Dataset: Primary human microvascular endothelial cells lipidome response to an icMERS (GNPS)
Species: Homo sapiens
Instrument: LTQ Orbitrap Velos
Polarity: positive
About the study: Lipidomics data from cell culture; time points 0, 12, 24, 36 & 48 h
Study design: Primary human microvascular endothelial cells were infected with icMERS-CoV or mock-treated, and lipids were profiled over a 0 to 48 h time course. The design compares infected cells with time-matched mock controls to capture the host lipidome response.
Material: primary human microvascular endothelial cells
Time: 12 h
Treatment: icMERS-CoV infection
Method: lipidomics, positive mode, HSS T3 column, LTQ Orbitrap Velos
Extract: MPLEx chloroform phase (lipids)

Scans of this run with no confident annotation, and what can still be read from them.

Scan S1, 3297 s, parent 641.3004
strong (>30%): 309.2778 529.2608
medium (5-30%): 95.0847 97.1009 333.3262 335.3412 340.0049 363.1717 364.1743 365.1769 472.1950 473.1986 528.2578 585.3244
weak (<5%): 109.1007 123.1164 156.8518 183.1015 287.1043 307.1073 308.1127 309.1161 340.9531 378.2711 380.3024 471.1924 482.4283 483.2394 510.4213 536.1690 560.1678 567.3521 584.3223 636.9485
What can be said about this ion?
Small ions: 97.1009 C7H13+, 95.0847 C7H11+. Formula: undetermined. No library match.

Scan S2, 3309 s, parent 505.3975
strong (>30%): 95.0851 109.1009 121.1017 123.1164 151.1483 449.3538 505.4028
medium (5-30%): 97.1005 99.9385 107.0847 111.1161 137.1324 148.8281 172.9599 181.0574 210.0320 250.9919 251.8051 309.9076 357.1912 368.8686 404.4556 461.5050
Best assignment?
Best ion formula, uncertain: C30H53N2O4+. Estimated probability 0.61.
Assigned peaks: 95.0851 C7H11+; 97.1005 C7H13+; 107.0847 C8H11+; 109.1009 C8H13+; 111.1161 C8H15+; 121.1017 C9H13+; 123.1164 C9H15+; 137.1324 C10H17+; 151.1483 C11H19+; 505.4028 precursor

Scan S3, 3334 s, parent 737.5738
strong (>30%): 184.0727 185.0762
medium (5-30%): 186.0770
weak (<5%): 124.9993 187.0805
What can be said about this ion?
Best ion formula, uncertain: C39H82N2O8P+. A better scan would help confirm this. Estimated probability 0.75.
Assigned peaks: 184.0727 C5H15NO4P+

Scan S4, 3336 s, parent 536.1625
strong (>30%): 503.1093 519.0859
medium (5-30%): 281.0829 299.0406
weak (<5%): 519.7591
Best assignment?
Likely siloxane background ion. A better scan would help confirm this. Estimated probability 0.93.

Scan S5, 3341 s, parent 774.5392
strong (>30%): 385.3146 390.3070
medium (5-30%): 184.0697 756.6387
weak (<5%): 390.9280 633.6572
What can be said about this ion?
The ion is C45H77NO7P+. A better scan would help confirm this.

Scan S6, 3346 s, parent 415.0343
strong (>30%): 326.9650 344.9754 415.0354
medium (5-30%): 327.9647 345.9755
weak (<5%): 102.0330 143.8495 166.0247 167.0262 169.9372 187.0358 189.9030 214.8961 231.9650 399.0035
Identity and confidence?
Likely inorganic or metal-containing ion. Estimated probability 0.80.

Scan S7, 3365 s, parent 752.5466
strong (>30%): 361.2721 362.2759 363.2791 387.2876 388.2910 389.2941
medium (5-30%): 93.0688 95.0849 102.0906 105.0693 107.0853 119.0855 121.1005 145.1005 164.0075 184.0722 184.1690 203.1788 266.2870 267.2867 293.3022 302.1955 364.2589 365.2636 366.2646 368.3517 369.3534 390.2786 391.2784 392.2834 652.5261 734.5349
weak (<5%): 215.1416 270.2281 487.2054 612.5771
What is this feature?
Best ion formula, uncertain: C43H77NO7P+. What was isolated is the M+2 isotope of that ion. Estimated probability 0.65.

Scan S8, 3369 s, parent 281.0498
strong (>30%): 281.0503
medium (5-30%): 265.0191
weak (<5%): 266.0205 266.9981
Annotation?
Best ion formula, uncertain: C13H14ClN2OS+. Estimated probability 0.68.
Candidates for C13H13ClN2OS [M+H]+, with the chance of each: COc1ccc(Cl)cc1-c1nc(C)c(C)[nH]c1=S, p=14%; 4-chloro-2-ethyl-6-(2-methoxyphenyl)sulfanylpyrimidine, CCc1nc(Cl)cc(Sc2ccccc2OC)n1, p=4%; none of these, p=82%
Assigned peaks: 265.0191 C12H10ClN2OS+ loss of CH4; 281.0503 precursor
